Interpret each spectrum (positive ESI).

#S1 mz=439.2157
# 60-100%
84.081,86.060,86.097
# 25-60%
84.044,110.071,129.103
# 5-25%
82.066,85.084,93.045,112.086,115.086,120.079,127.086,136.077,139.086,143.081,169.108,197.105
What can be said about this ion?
By mass alone: 115.086 C5H11N2O+, 86.097 C5H12N+, 86.060 C4H8NO+, 84.081 C5H10N+, 82.066 C5H8N+. Possible markers: 86.097 (leucine or isoleucine immonium), 84.081 (lysine or pipecolate immonium). RT 2.3 min.

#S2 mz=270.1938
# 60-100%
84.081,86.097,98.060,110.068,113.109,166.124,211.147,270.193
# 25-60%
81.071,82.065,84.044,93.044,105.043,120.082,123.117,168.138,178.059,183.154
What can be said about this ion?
By mass alone: 113.109 C6H13N2+, 86.097 C5H12N+, 84.081 C5H10N+, 82.065 C5H8N+, 81.071 C6H9+. Possible markers: 86.097 (leucine or isoleucine immonium), 84.081 (lysine or pipecolate immonium). RT 2.3 min.

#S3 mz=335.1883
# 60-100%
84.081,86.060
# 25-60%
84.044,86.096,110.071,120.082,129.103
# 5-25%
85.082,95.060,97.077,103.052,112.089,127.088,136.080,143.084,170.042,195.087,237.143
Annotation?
By mass alone: 127.088 C6H11N2O+, 97.077 C5H9N2+, 86.096 C5H12N+, 86.060 C4H8NO+, 84.081 C5H10N+. Possible markers: 86.096 (leucine or isoleucine immonium), 84.081 (lysine or pipecolate immonium). RT 2.3 min.

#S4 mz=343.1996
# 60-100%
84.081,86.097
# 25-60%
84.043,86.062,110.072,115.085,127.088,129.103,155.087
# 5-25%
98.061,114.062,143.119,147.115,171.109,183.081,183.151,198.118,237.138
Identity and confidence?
By mass alone: 115.085 C5H11N2O+, 86.097 C5H12N+, 84.081 C5H10N+. Possible markers: 86.097 (leucine or isoleucine immonium), 84.081 (lysine or pipecolate immonium). RT 2.4 min.

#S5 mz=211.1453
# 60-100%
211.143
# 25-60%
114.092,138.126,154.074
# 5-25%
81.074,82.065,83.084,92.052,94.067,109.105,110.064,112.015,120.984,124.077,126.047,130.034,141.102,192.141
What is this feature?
Tentative composition C11H19N2O2+. RT 2.6 min.
Peaks:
- 211.143 C11H19N2O2+ precursor
- 141.102 C7H13N2O+ loss of C4H6O
- 138.126 C9H16N+ loss of C2H3NO2
- 124.077 C7H10NO+ loss of C4H9NO
- 114.092 C6H12NO+ loss of C5H7NO
- 94.067 C6H8N+
- 83.084 C6H11+
- 82.065 C5H8N+
Structure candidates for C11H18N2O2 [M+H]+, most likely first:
- Cyclo(proline-leucine), CC(C)CC1NC(=O)C2CCCN2C1=O, p=26%
- other, p=74%

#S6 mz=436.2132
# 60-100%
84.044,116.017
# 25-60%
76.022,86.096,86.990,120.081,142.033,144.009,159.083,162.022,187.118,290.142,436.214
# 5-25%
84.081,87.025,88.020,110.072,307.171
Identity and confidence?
C18H34N3O7S+; most likely C18H33N3O7S as [M+H]+. No structure assigned. RT 2.6 min.
Peaks:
- 436.214 C18H34N3O7S+ precursor
- 307.171 C13H27N2O4S+
- 162.022 C5H8NO3S+
- 120.081 C8H10N+
- 116.017 C4H6NOS+
- 110.072 C5H8N3+
- 87.025 C4H7S+
- 86.990 C3H3OS+
- 86.096 C5H12N+
- 84.081 C5H10N+
- 84.044 C4H6NO+
- 76.022 C2H6NS+
Structure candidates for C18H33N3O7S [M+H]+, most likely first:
- NC(CCC(=O)NC(CSCCCCCCCCO)C(=O)NCC(=O)O)C(=O)O (in silico), p=6%
- CCCCCC(CCO)SCC(NC(=O)CCC(N)C(=O)O)C(=O)NCC(=O)O (in silico), p=5%
- Glutamyl-S-(C8H17O)-cysteinylglycine, CCCCCCCC(O)SCC(NC(=O)CCC(N)C(=O)O)C(=O)NCC(=O)O, p=3%
- other, p=86%

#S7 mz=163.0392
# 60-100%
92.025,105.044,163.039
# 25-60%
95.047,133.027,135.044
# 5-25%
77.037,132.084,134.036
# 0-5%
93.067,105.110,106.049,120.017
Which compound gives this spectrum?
Ion formula C9H7O3+; adduct and structure open. May be an in-source fragment. RT 3.0 min.

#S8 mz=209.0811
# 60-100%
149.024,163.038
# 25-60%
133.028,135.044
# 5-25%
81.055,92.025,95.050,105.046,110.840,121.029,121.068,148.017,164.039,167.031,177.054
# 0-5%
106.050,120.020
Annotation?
[M+H]+ of C11H12O4; best candidate, uncertain: 2-O-ethyl 1-O-methyl benzene-1,2-dicarboxylate, CCOC(=O)c1ccccc1C(=O)OC. RT 3.0 min.
Peaks:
- 177.054 C10H9O3+ loss of CH4O
- 163.038 C9H7O3+ loss of C2H6O
- 149.024 C8H5O3+ loss of C3H8O
- 135.044 C8H7O2+ loss of C3H6O2
- 133.028 C8H5O2+ loss of C3H8O2
- 121.029 C7H5O2+ loss of C4H8O2
- 95.050 C6H7O+
Structure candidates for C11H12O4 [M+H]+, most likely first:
- 2-O-ethyl 1-O-methyl benzene-1,2-dicarboxylate, CCOC(=O)c1ccccc1C(=O)OC, p=59%
- other, p=41%

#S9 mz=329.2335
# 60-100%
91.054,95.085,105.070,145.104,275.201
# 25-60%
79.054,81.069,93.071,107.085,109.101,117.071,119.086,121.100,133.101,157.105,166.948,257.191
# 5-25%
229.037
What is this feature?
Neutral losses: 3 H2O to 275.201. By mass alone: 119.086 C9H11+, 117.071 C9H9+, 105.070 C8H9+, 93.071 C7H9+, 91.054 C7H7+. Possible markers: 91.054 (benzyl or tropylium). RT 3.1 min.

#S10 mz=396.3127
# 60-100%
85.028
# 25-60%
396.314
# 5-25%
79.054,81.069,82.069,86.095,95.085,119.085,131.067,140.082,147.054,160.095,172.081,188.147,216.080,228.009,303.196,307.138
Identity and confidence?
Tentative composition C23H42NO4+. RT 3.2 min.
Peaks:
- 396.314 C23H42NO4+ precursor
- 119.085 C9H11+
- 95.085 C7H11+
- 85.028 C4H5O2+
- 81.069 C6H9+
- 79.054 C6H7+

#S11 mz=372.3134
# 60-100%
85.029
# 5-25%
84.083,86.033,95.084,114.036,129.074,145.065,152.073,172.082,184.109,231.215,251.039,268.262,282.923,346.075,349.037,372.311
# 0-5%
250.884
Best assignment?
Tentative composition C21H42NO4+. RT 3.3 min.
Peaks:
- 372.311 C21H42NO4+ precursor
- 268.262 C17H34NO+
- 145.065 C10H9O+
- 95.084 C7H11+
- 85.029 C4H5O2+

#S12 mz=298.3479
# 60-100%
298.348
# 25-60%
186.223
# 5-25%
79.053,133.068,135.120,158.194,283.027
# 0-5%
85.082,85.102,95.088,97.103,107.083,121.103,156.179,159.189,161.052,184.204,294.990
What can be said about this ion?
Tentative composition C20H44N+. RT 3.5 min.

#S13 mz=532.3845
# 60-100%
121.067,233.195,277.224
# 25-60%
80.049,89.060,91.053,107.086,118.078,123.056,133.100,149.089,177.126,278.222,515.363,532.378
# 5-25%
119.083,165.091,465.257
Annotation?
By mass alone: 107.086 C8H11+, 89.060 C4H9O2+. Possible markers: 89.060 (polyethylene glycol unit). RT 3.6 min.

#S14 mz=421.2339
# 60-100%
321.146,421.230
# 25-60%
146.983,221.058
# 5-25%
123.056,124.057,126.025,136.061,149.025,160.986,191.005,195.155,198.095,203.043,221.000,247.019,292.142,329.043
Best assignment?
[M+Na]+ of C18H39O7P; best candidate, uncertain: Tri(butoxyethyl)phosphate, CCCCOCCOP(=O)(OCCOCCCC)OCCOCCCC. RT 3.7 min.
Peaks:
- 421.230 C18H39NaO7P+ precursor
- 321.146 C12H27NaO6P+
- 203.043 C6H13NaO4P+
Structure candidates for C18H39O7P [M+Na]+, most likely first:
- Tri(butoxyethyl)phosphate, CCCCOCCOP(=O)(OCCOCCCC)OCCOCCCC, p=64%
- other, p=36%

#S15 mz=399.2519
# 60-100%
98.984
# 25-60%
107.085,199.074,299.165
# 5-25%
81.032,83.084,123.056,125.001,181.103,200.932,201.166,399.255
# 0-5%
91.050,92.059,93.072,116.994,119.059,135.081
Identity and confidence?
[M+H]+ of C18H39O7P; best candidate, uncertain: Tri(butoxyethyl)phosphate, CCCCOCCOP(=O)(OCCOCCCC)OCCOCCCC. RT 3.8 min.
Peaks:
- 399.255 C18H40O7P+ precursor
- 299.165 C12H28O6P+
- 201.166 C15H21+
- 181.103 C14H13+
- 135.081 C9H11O+
- 125.001 C2H6O4P+
- 107.085 C8H11+
- 98.984 H4O4P+
- 93.072 C7H9+
- 83.084 C6H11+
- 81.032 C5H5O+
Structure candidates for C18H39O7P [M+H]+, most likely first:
- Tri(butoxyethyl)phosphate, CCCCOCCOP(=O)(OCCOCCCC)OCCOCCCC, p=71%
- tris(6-hydroxyhexyl) phosphate, O=P(OCCCCCCO)(OCCCCCCO)OCCCCCCO, p=8%
- tris[1-(2-methylpropoxy)ethyl] phosphate, CC(C)COC(C)OP(=O)(OC(C)OCC(C)C)OC(C)OCC(C)C, p=6%
- tris[2-(2-methylpropoxy)ethyl] phosphate, CC(C)COCCOP(=O)(OCCOCC(C)C)OCCOCC(C)C, p=4%
- other, p=11%

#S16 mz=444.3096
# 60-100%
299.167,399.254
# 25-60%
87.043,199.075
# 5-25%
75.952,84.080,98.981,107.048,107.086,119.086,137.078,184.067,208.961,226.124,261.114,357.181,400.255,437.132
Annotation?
Neutral losses: C2H7N to 399.254. By mass alone: 119.086 C9H11+, 87.043 C4H7O2+, 84.080 C5H10N+. RT 3.8 min.

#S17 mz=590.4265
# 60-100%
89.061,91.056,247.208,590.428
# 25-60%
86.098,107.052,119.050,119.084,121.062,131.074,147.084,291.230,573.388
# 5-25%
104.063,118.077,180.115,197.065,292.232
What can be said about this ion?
Tentative composition C31H60NO9+. RT 3.8 min.
Peaks:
- 590.428 C31H60NO9+ precursor
- 291.230 C19H31O2+
- 247.208 C17H27O+
- 197.065 C6H13O7+
- 119.084 C9H11+
- 119.050 C8H7O+
- 91.056 C7H7+

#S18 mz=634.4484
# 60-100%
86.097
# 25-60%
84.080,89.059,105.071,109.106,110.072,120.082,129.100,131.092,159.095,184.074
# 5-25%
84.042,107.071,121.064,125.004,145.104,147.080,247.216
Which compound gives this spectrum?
By mass alone: 105.071 C8H9+, 89.059 C4H9O2+, 86.097 C5H12N+, 84.080 C5H10N+. Possible markers: 89.059 (polyethylene glycol unit), 84.080 (lysine or pipecolate immonium). RT 3.8 min.

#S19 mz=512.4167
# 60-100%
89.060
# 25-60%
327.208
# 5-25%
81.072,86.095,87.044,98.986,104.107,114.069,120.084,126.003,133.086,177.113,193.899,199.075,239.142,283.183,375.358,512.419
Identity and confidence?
By mass alone: 104.107 C5H14NO+, 89.060 C4H9O2+, 87.044 C4H7O2+, 86.095 C5H12N+. Possible markers: 89.060 (polyethylene glycol unit). RT 3.8 min.

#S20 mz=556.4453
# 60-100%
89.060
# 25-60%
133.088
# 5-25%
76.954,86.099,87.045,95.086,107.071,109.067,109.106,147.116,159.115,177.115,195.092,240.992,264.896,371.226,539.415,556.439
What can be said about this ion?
Tentative composition C28H62NO9+. RT 3.8 min.
Peaks:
- 556.439 C28H62NO9+ precursor
- 539.415 C28H59O9+ loss of NH3
- 371.226 C16H35O9+
- 147.116 C11H15+
- 107.071 C4H11O3+
- 95.086 C7H11+
- 89.060 C4H9O2+
- 87.045 C4H7O2+

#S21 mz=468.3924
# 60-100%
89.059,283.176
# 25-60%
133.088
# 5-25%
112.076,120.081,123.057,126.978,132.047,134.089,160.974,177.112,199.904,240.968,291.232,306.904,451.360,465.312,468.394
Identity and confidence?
Tentative composition C24H54NO7+. The call may need more than this one scan. RT 3.8 min.
Peaks:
- 468.394 C24H54NO7+ precursor
- 451.360 C24H51O7+ loss of NH3
- 283.176 C12H27O7+

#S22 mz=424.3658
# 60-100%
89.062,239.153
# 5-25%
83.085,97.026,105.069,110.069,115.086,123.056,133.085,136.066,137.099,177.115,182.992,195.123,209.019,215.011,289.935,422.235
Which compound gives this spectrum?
Tentative composition C22H50NO6+. A better scan would help confirm this. Some main peaks are unassigned, so the spectrum may be mixed. RT 3.9 min.

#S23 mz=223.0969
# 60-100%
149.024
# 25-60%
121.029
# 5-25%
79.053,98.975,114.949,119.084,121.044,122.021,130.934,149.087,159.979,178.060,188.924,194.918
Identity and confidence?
C12H15O4+; most likely C12H14O4 as [M+H]+. No structure assigned. RT 7.0 min.
Peaks:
- 149.024 C8H5O3+ loss of C4H10O
- 121.029 C7H5O2+
- 119.084 C9H11+
- 79.053 C6H7+
Structure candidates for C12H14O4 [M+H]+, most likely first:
- Diethyl phthalate, CCOC(=O)c1ccccc1C(=O)OCC, p=23%
- Monobutyl phthalate, CCCCOC(=O)c1ccccc1C(=O)O, p=5%
- other, p=72%

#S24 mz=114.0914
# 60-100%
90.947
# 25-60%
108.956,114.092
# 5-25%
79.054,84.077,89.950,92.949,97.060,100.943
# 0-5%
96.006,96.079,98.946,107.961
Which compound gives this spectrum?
Tentative composition C6H12NO+. The call may need more than this one scan. Some main peaks are unassigned, so the spectrum may be mixed. RT 7.0 min.

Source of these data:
Organism: Mus musculus
Instrument: maXis
Study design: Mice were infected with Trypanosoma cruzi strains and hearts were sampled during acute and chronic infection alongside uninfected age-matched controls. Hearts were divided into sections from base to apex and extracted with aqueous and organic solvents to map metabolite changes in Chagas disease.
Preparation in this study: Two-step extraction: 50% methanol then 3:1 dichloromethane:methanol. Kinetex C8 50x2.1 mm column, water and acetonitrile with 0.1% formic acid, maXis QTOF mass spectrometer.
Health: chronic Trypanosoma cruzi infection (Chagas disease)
Material: heart tissue
Title: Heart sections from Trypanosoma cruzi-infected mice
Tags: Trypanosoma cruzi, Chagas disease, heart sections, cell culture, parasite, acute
